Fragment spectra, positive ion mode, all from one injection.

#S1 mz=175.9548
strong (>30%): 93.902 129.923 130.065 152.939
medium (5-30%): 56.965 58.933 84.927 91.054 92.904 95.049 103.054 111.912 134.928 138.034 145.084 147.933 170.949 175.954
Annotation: Likely inorganic or metal-containing ion. (p = 0.80). CE 60.

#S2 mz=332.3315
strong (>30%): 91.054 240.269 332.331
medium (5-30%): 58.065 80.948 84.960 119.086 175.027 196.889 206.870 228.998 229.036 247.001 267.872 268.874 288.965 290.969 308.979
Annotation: Composition C23H42N+; not identified further. CE 30.

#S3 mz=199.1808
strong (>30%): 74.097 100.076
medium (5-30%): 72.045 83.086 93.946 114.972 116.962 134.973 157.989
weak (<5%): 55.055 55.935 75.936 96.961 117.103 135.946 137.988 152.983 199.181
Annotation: Ion formula probably C11H23N2O+. The call may need more than this one scan. (p = 0.84). CE 30.
Peak formulas, by exact mass: 199.181 C11H23N2O+ (precursor); 100.076 C5H10NO+ (C6H13N lost); 83.086 C6H11+; 74.097 C4H12N+; 72.045 C3H6NO+
Possible structures for C11H22N2O [M+H]+ (probability): 3-cyclohexyl-1,1-diethylurea, CCN(CC)C(=O)NC1CCCCC1, p=0.14; something else, p=0.86

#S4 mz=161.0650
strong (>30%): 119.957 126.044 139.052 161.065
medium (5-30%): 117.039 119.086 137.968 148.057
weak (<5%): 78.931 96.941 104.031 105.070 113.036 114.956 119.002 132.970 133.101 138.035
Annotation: Formula: undetermined. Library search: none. CE 20.

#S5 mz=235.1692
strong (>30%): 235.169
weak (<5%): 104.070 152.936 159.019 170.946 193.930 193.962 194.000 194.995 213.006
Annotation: Composition C15H23O2+; not identified further. This scan alone may not settle the call. CE 10.

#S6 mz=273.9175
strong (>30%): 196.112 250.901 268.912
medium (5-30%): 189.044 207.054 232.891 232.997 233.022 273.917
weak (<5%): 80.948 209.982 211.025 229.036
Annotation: Likely inorganic or metal-containing ion. (p = 0.80). CE 10.

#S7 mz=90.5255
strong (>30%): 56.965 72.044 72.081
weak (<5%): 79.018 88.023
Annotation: Formula: undetermined. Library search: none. CE 10.

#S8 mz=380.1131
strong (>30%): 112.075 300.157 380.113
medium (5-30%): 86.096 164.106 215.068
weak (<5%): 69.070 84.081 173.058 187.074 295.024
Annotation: Precursor loses SO3 to 300.157. Small ions: 86.096 C5H12N+. Formula: undetermined. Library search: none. CE 15.

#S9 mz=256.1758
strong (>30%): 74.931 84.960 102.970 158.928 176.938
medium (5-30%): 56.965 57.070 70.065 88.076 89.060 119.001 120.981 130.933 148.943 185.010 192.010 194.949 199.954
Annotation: Ion formula probably C10H26NO6+. The call may need more than this one scan. Much of the strong signal is not assigned to this ion. CE 50.

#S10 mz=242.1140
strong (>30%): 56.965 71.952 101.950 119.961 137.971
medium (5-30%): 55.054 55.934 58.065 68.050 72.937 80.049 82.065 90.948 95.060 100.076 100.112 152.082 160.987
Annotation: Ion formula probably C10H16N3O4+. Much of the strong signal is not assigned to this ion. CE 80.

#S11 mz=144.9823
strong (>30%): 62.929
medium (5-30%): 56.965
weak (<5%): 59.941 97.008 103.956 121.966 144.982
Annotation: Likely inorganic or metal-containing ion. (p = 0.80). CE 60.

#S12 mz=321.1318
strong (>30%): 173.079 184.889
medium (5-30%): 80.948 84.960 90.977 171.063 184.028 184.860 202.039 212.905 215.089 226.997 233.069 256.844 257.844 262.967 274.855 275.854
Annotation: Composition C12H26KO7+; not identified further. Another ion of the same compound would help confirm this. CE 30.

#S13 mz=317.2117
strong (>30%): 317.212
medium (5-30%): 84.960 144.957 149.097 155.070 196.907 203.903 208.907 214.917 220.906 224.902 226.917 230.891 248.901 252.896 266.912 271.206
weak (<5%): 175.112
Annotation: C20H29O3+; most likely C20H28O3 as [M+H]+. No structure assigned. CE 30.

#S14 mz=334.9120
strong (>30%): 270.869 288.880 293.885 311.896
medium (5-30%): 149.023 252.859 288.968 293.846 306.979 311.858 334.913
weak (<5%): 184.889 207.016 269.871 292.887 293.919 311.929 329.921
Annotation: Likely inorganic or metal-containing ion. (p = 0.80). CE 10.

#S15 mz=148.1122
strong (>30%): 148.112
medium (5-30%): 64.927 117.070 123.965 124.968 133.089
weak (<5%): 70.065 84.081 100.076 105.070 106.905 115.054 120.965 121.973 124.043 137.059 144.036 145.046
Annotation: Ion formula probably C10H14N+. The call may need more than this one scan. CE 20.

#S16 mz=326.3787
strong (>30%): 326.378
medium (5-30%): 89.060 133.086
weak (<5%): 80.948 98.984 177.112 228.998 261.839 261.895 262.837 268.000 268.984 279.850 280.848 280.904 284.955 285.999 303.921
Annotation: Small ions: 89.060 C4H9O2+. Formula: undetermined. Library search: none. CE 20.

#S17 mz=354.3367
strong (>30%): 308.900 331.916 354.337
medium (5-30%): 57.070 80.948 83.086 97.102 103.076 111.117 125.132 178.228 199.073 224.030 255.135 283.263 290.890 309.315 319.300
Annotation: Precursor loses H2O + NH3 to 319.300. Small ions: 125.132 C9H17+, 111.117 C8H15+, 103.076 C5H11O2+, 97.102 C7H13+, 83.086 C6H11+, 57.070 C4H9+. Formula: undetermined. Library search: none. CE 20.

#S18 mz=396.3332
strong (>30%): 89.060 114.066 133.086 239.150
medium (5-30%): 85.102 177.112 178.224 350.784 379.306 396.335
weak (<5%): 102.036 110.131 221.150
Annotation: Tentatively 2-[2-[2-[2-(2-decoxyethoxy)ethoxy]ethoxy]ethoxy]ethanol, CCCCCCCCCCOCCOCCOCCOCCOCCO or a related isomer (C20H42O6, [M+NH4]+). Likely class: Organooxygen compounds. (p = 0.54). CE 20.
Peak formulas, by exact mass: 396.335 C20H46NO6+ (precursor); 379.306 C20H43O6+ (NH3 lost); 239.150 C10H23O6+; 177.112 C8H17O4+; 133.086 C6H13O3+; 89.060 C4H9O2+; 85.102 C6H13+
Possible structures for C20H42O6 [M+NH4]+ (probability): 2-[2-[2-[2-(2-decoxyethoxy)ethoxy]ethoxy]ethoxy]ethanol, CCCCCCCCCCOCCOCCOCCOCCOCCO, p=0.54; CCCCC(C)CCCCOCCOCCOCCOCCOCCO, p=0.06; CCCCCC(CCC)COCCOCCOCCOCCOCCO, p=0.04; something else, p=0.36

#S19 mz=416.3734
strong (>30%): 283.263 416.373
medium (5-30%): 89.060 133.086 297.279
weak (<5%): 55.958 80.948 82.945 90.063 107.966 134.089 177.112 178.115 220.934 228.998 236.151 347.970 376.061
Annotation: Ion formula probably C24H50NO4+. (p = 0.71). CE 20.
Peak formulas, by exact mass: 416.373 C24H50NO4+ (precursor); 297.279 C19H37O2+; 283.263 C18H35O2+

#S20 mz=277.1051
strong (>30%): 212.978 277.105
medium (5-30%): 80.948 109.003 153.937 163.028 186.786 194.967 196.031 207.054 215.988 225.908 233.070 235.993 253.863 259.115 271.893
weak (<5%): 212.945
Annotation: Likely inorganic or metal-containing ion. (p = 0.80). CE 25.

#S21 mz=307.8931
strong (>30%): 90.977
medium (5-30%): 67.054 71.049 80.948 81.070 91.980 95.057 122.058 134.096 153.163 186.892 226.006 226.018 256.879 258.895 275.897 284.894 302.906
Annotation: Likely inorganic or metal-containing ion. This scan alone may not settle the call. (p = 0.78). CE 25.

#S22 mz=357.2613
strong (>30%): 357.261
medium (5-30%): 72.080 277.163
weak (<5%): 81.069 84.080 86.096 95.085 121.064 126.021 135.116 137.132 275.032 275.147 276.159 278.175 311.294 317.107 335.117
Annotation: Formula: undetermined. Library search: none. CE 25.

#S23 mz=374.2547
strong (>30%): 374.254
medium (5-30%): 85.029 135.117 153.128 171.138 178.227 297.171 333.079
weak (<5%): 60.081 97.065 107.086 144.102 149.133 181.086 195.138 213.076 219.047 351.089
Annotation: C19H36NO6+; most likely C19H35NO6 as [M+H]+. No structure assigned. Likely class: Fatty Acyls. (p = 0.89). CE 25.
Peak formulas, by exact mass: 374.254 C19H36NO6+ (precursor); 297.171 C16H25O5+ (C3H11NO lost); 195.138 C12H19O2+; 181.086 C10H13O3+; 171.138 C10H19O2+; 153.128 C10H17O+; 149.133 C11H17+; 144.102 C7H14NO2+; 135.117 C10H15+; 107.086 C8H11+; 97.065 C6H9O+; 85.029 C4H5O2+; 60.081 C3H10N+

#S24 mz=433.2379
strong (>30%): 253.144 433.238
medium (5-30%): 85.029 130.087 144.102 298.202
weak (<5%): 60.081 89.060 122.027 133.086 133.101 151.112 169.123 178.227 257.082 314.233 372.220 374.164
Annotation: C20H37N2O6S+; most likely C20H36N2O6S as [M+H]+. No structure assigned. (p = 0.70). CE 25.
Peak formulas, by exact mass: 433.238 C20H37N2O6S+ (precursor); 374.164 C17H28NO6S+ (C3H9N lost); 372.220 C19H34NO4S+ (CH3NO2 lost); 314.233 C17H32NO4+; 298.202 C16H28NO4+; 253.144 C14H21O4+; 169.123 C10H17O2+; 151.112 C10H15O+; 144.102 C7H14NO2+; 133.101 C10H13+; 133.086 C6H13O3+; 130.087 C6H12NO2+; 122.027 C3H8NO2S+; 89.060 C4H9O2+; 85.029 C4H5O2+; 60.081 C3H10N+
Possible structures for C20H36N2O6S [M+H]+ (probability): CCCCCC=CC(CC(=O)OC(CC(=O)[O-])C[N+](C)(C)C)SCC(N)C(=O)O (in silico), p=0.10; CCCCCC=CC(CC(=O)OC(CCC(=O)[O-])[N+](C)(C)C)SCC(N)C(=O)O (in silico), p=0.05; something else, p=0.85

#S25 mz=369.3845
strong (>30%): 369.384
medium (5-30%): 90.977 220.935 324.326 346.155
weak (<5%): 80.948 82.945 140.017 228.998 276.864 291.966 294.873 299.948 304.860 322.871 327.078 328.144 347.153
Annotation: Ion formula probably C23H49N2O+. The call may need more than this one scan. CE 20.

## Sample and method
Source given for the study: Homo sapiens
Title: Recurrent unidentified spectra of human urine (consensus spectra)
